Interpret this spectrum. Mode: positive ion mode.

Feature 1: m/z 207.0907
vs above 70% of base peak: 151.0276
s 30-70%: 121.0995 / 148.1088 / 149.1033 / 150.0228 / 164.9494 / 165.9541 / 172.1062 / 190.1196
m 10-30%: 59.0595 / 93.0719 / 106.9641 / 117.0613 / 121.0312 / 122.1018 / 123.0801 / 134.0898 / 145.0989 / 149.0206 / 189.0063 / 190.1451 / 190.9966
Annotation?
Mass differences fit C4H8 to 151.0276. Low-mass fragments fit 59.0595 C2H7N2+. RT = 0.1 min

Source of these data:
This injection: method: reversed-phase LC-MS positive mode QTOF; run type: pooled QC
Study: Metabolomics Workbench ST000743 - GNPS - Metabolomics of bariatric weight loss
